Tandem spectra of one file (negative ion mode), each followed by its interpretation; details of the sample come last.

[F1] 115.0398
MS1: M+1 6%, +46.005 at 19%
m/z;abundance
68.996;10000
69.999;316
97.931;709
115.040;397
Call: Ion formula probably C5H7O3-. Possibly formed in the source. Some main peaks are unassigned, so the spectrum may be mixed. Retention 5.4 min. Energy setting: 60.

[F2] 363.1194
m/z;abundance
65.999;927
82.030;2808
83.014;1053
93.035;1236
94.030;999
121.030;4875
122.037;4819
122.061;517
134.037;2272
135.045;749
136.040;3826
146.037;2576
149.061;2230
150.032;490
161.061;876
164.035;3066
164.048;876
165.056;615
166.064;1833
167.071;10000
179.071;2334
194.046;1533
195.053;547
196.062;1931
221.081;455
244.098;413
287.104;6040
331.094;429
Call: C17H19N2O7-; most likely C17H20N2O7 as [M-H]-. No structure assigned. A better scan would help confirm this. The spectrum may be mixed. Retention 5.4 min. Energy setting: 60.
Assigned peaks: 331.094 C16H15N2O6- (CH4O lost); 287.104 C15H15N2O4- (C2H4O3 lost); 244.098 C14H14NO3- (C3H5NO4 lost); 221.081 C12H13O4- (C5H6N2O3 lost); 196.062 C9H10NO4- (C8H9NO3 lost); 194.046 C9H8NO4- (C8H11NO3 lost); 179.071 C10H11O3- (C7H8N2O4 lost); 167.071 C9H11O3- (C8H8N2O4 lost); 166.064 C9H10O3-•; 165.056 C9H9O3- (C8H10N2O4 lost); 164.035 C8H6NO3- (C9H13NO4 lost); 161.061 C10H9O2-; 149.061 C9H9O2-; 146.037 C9H6O2-•; 136.040 C7H6NO2-; 135.045 C8H7O2-; 134.037 C8H6O2-•; 122.061 C7H8NO-; 122.037 C7H6O2-•; 121.030 C7H5O2-; 94.030 C5H4NO-; 93.035 C6H5O-; 83.014 C4H3O2-; 82.030 C4H4NO-; 65.999 C3NO-

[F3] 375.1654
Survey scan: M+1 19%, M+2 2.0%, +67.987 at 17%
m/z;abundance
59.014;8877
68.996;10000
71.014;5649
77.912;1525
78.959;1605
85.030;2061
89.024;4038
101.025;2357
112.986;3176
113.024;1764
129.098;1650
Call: Composition C17H27O9-; not identified further. Retention 5.4 min. Energy setting: 60.
Structure candidates, most likely first: Picrocrocin, CC1=C(C=O)C(C)(C)CC(OC2OC(CO)C(O)C(O)C2O)C1 as [M+HCOO]-: 0.17; O=C(O)CC1CCC(O)C1CC=CCOC1OC(CO)C(O)C(O)C1O as [M-H]-: 0.03; O=C(O)CCCC(=O)CCC=CCCOC1OC(CO)C(O)C(O)C1O as [M-H]-: 0.03; other: 0.77
Assigned peaks: 113.024 C5H5O3-; 101.025 C4H5O3-; 89.024 C3H5O3-; 85.030 C4H5O2-; 71.014 C3H3O2-; 59.014 C2H3O2-

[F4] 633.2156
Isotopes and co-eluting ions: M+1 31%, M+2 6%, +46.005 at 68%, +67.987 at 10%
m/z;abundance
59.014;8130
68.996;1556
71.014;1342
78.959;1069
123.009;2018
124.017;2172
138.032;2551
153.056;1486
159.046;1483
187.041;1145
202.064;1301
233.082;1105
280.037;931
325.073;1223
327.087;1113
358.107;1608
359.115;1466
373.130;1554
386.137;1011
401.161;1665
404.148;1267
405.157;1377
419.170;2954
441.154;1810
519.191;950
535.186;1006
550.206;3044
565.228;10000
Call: C29H38NaO14-; most likely C28H38O12 as [M-H+HCOONa]-. No structure assigned. Another ion of the same compound would help confirm this. Retention 5.5 min. Energy setting: 60.
Assigned peaks: 565.228 C28H37O12- (CHNaO2 lost); 550.206 C27H34O12-•; 441.154 C22H26NaO8- (C7H12O6 lost); 419.170 C20H28NaO8-; 404.148 C21H24O8-•; 401.161 C22H25O7-; 386.137 C21H22O7-•; 373.130 C20H21O7-; 359.115 C19H19O7-; 358.107 C19H18O7-•; 327.087 C18H15O6-; 233.082 C13H13O4-; 202.064 C12H10O3-•; 187.041 C11H7O3-; 159.046 C10H7O2-; 153.056 C8H9O3-; 138.032 C7H6O3-•; 124.017 C6H4O3-•; 71.014 C3H3O2-; 68.996 CH2NaO2-; 59.014 C2H3O2-

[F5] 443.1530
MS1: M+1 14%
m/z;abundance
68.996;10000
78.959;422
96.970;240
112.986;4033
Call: Ion formula probably C18H28NaO11-. Another ion of the same compound would help confirm this. Retention 5.5 min. Energy setting: 60.
Assigned peaks: 112.986 C2H2NaO4-; 68.996 CH2NaO2-

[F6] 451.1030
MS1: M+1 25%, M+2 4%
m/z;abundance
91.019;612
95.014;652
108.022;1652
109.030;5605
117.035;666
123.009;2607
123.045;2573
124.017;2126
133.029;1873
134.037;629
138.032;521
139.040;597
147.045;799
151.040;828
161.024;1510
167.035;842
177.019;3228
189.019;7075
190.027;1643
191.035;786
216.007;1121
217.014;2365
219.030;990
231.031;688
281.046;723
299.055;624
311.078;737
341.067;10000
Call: C24H19O9-; most likely C24H20O9 as [M-H]-. No structure assigned. Retention 5.5 min. Energy setting: 60.
Structure candidates for C24H20O9 [M-H]-, most likely first: Cinchonain-Ib, O=C1CC(c2ccc(O)c(O)c2)c2c(cc(O)c3c2OC(c2ccc(O)c(O)c2)C(O)C3)O1: 0.30; cinchonain Id, O=C1CC(c2ccc(O)c(O)c2)c2c(O)cc3c(c2O1)CC(O)C(c1ccc(O)c(O)c1)O3: 0.19; O=C1CC(c2ccc(O)c(O)c2)c2c(cc3c(c2O)CC(O)C(c2ccc(O)c(O)c2)O3)O1: 0.05; other: 0.46
Assigned peaks: 341.067 C18H13O7- (C6H6O2 lost); 281.046 C16H9O5- (C8H10O4 lost); 231.031 C12H7O5-; 219.030 C11H7O5-; 191.035 C10H7O4-; 190.027 C10H6O4-•; 177.019 C9H5O4-; 167.035 C8H7O4-; 161.024 C9H5O3-; 151.040 C8H7O3-; 147.045 C9H7O2-; 139.040 C7H7O3-; 133.029 C8H5O2-; 124.017 C6H4O3-•; 123.045 C7H7O2-; 117.035 C8H5O-; 109.030 C6H5O2-; 108.022 C6H4O2-•; 95.014 C5H3O2-

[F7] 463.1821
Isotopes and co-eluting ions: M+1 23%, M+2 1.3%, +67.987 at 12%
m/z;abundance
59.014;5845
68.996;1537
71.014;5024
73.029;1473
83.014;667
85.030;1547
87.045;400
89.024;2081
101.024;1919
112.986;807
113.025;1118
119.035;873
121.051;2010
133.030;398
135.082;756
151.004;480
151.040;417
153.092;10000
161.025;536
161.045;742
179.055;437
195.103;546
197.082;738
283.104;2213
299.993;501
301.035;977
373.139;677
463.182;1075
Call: C20H31O12-; most likely C20H32O12 as [M-H]-. No structure assigned. Retention 5.5 min. Energy setting: 60.
Assigned peaks: 463.182 precursor; 283.104 C10H19O9- (C10H12O3 lost); 197.082 C10H13O4-; 195.103 C11H15O3-; 179.055 C6H11O6-; 161.045 C6H9O5-; 161.025 C9H5O3-; 153.092 C9H13O2-; 151.040 C8H7O3-; 135.082 C9H11O-; 121.051 C4H9O4-; 119.035 C4H7O4-; 113.025 C5H5O3-; 101.024 C4H5O3-; 89.024 C3H5O3-; 85.030 C4H5O2-; 83.014 C4H3O2-; 73.029 C3H5O2-; 71.014 C3H3O2-; 59.014 C2H3O2-

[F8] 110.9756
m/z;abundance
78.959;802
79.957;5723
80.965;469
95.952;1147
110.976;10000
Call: Likely Methyl bisulfate, COS(=O)(=O)O (CH4O4S, [M-H]-). Retention 5.5 min. Energy setting: 60.
Structure candidates for CH4O4S [M-H]-, most likely first: Methyl bisulfate, COS(=O)(=O)O: 0.81; other: 0.19
Assigned peaks: 110.976 precursor; 80.965 HO3S- (CH2O lost)

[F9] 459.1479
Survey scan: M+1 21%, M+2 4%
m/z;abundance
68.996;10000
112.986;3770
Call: Composition C18H28NaO12-; not identified further. Another ion of the same compound would help confirm this. Retention 5.5 min. Energy setting: 60.
Assigned peaks: 112.986 C2H2NaO4-; 68.996 CH2NaO2-

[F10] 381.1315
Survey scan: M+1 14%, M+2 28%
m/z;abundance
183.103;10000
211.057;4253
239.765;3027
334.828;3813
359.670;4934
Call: Ion formula probably C15H26O9P-. Another ion of the same compound would help confirm this. Retention 5.6 min. Energy setting: 60.

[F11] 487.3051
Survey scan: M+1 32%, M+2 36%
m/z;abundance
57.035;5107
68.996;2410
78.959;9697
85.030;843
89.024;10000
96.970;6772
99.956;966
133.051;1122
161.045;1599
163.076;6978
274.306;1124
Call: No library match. Candidate ion formulas, none certain: C24H44ClN4O4- (76% of fragment height). Small ions: 161.045 C6H9O5-, 133.051 C5H9O4-, 89.024 C3H5O3-, 85.030 C4H5O2-, 57.035 C3H5O-. Retention 5.6 min. Energy setting: 60.

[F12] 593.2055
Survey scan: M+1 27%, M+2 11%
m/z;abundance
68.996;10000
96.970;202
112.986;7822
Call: Ion formula probably C23H38NaO16-. Another ion of the same compound would help confirm this. Retention 5.6 min. Energy setting: 60.
Assigned peaks: 112.986 C2H2NaO4-; 68.996 CH2NaO2-

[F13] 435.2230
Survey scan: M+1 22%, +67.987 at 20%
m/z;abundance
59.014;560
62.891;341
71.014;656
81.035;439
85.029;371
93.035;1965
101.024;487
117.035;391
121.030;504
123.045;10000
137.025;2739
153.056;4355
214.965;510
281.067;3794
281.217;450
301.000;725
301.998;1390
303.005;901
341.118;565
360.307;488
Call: C20H35O10-; most likely C19H34O8 as [M+HCOO]-. No structure assigned. A better scan would help confirm this. Retention 5.6 min. Energy setting: 60.
Assigned peaks: 153.056 C8H9O3-; 137.025 C7H5O3-; 123.045 C7H7O2-; 121.030 C7H5O2-; 101.024 C4H5O3-; 93.035 C6H5O-; 81.035 C5H5O-; 71.014 C3H3O2-; 59.014 C2H3O2-

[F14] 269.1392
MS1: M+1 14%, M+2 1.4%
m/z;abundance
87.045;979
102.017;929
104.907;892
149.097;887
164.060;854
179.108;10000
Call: C14H21O5-; most likely C14H22O5 as [M-H]-. No structure assigned. Retention 5.6 min. Energy setting: 60.
Assigned peaks: 179.108 C11H15O2- (C3H6O3 lost); 149.097 C10H13O- (C4H8O4 lost); 87.045 C4H7O2- (C10H14O3 lost)

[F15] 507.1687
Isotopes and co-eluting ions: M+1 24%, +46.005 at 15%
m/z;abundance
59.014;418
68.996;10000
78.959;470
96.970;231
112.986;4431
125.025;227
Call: Ion formula probably C19H32NaO14-. Another ion of the same compound would help confirm this. Retention 5.6 min. Energy setting: 60.
Assigned peaks: 112.986 C2H2NaO4-; 68.996 CH2NaO2-; 59.014 C2H3O2-

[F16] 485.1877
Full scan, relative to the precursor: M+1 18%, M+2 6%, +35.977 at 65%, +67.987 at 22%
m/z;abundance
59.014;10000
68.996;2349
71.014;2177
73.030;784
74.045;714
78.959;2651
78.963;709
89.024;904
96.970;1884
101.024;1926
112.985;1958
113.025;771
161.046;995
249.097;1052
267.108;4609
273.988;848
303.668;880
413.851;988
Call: Ion formula probably C19H33O14-. Retention 5.6 min. Energy setting: 60.
Assigned peaks: 267.108 C10H19O8-; 249.097 C10H17O7-; 161.046 C6H9O5-; 113.025 C5H5O3-; 101.024 C4H5O3-; 89.024 C3H5O3-; 73.030 C3H5O2-; 71.014 C3H3O2-; 59.014 C2H3O2-

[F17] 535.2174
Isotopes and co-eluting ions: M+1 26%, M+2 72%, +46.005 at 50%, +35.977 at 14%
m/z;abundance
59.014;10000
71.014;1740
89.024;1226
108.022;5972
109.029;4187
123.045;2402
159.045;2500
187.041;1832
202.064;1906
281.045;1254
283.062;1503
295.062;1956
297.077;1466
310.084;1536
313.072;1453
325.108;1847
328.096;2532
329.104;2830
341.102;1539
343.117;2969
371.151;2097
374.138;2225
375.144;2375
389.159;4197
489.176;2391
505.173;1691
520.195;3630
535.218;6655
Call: Tentatively COc1cc(C2c3c(cc(OC)c(O)c3OC)CC(CO)C2COC2OC(C)C(O)C(O)C2O)ccc1O or a related isomer (C27H36O11, [M-H]-). Retention 5.6 min. Energy setting: 60.
Assigned peaks: 535.218 precursor; 520.195 C26H32O11-•; 489.176 C25H29O10- (C2H6O lost); 375.144 C20H23O7- (C7H12O4 lost); 374.138 C20H22O7-•; 371.151 C21H23O6- (C6H12O5 lost); 329.104 C18H17O6-; 328.096 C18H16O6-•; 325.108 C19H17O5-; 313.072 C17H13O6-; 310.084 C18H14O5-•; 297.077 C17H13O5-; 283.062 C16H11O5-; 281.045 C16H9O5-; 202.064 C12H10O3-•; 187.041 C11H7O3-; 159.045 C10H7O2-; 123.045 C7H7O2-; 109.029 C6H5O2-; 108.022 C6H4O2-•; 89.024 C3H5O3-; 71.014 C3H3O2-; 59.014 C2H3O2-

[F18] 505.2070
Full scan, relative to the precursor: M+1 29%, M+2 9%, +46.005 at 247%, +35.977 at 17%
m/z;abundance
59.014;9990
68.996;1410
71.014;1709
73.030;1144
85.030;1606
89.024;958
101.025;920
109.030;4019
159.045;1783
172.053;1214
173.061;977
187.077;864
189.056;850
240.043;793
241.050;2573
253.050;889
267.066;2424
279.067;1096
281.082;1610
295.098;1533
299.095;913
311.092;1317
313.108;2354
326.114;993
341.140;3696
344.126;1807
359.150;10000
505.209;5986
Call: Tentatively Aviculin, COc1cc(C2c3cc(O)c(OC)cc3CC(CO)C2COC2OC(C)C(O)C(O)C2O)ccc1O or a related isomer (C26H34O10, [M-H]-). Retention 5.7 min. Energy setting: 60.
Structure candidates for C26H34O10 [M-H]-, most likely first: Aviculin, COc1cc(C2c3cc(O)c(OC)cc3CC(CO)C2COC2OC(C)C(O)C(O)C2O)ccc1O: 0.18; COc1cc(C2c3cc(O)c(OC)cc3CC(COC3OC(C)C(O)C(O)C3O)C2CO)ccc1O (in silico): 0.06; other: 0.76
Assigned peaks: 505.209 precursor; 359.150 C20H23O6- (C6H10O4 lost); 344.126 C19H20O6-•; 341.140 C20H21O5- (C6H12O5 lost); 313.108 C18H17O5- (C8H16O5 lost); 311.092 C18H15O5- (C8H18O5 lost); 295.098 C18H15O4-; 281.082 C17H13O4-; 267.066 C16H11O4-; 253.050 C15H9O4-; 241.050 C14H9O4-; 189.056 C11H9O3-; 187.077 C12H11O2-; 173.061 C11H9O2-; 172.053 C11H8O2-•; 159.045 C10H7O2-; 109.030 C6H5O2-; 101.025 C4H5O3-; 89.024 C3H5O3-; 85.030 C4H5O2-; 73.030 C3H5O2-; 71.014 C3H3O2-; 59.014 C2H3O2-

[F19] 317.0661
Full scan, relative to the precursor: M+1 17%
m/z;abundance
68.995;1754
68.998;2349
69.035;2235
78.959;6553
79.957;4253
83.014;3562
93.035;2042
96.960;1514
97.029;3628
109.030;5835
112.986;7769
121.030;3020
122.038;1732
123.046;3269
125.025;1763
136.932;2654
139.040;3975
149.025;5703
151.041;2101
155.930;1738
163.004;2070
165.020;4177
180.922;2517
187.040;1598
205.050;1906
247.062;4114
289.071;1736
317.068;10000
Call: C16H13O7-; most likely C16H14O7 as [M-H]-. No structure assigned. Class: Flavonoids. Retention 5.7 min. Energy setting: 60.
Structure candidates for C16H14O7 [M-H]-, most likely first: O=Cc1c(O)cc(O)c2c1OC(c1ccc(O)c(O)c1)C(O)C2: 0.29; O=Cc1c(O)cc2c(c1O)CC(O)C(c1ccc(O)c(O)c1)O2: 0.08; Cc1c(O)cc2c(c1O)C(O)C(=O)C(c1ccc(O)c(O)c1)O2: 0.03; other: 0.60
Assigned peaks: 317.068 precursor; 247.062 C13H11O5- (C3H2O2 lost); 205.050 C11H9O4- (C5H4O3 lost); 187.040 C11H7O3- (C5H6O4 lost); 165.020 C8H5O4- (C8H8O3 lost); 151.041 C8H7O3- (C8H6O4 lost); 149.025 C8H5O3- (C8H8O4 lost); 139.040 C7H7O3- (C9H6O4 lost); 125.025 C6H5O3- (C10H8O4 lost); 123.046 C7H7O2- (C9H6O5 lost); 122.038 C7H6O2-•; 121.030 C7H5O2- (C9H8O5 lost); 109.030 C6H5O2-; 97.029 C5H5O2-; 93.035 C6H5O-; 83.014 C4H3O2-; 69.035 C4H5O-; 68.998 C3HO2-

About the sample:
Mass spectrometer: Thermo Q Exactive Orbitrap
Run type: pooled QC
Method: negative mode
This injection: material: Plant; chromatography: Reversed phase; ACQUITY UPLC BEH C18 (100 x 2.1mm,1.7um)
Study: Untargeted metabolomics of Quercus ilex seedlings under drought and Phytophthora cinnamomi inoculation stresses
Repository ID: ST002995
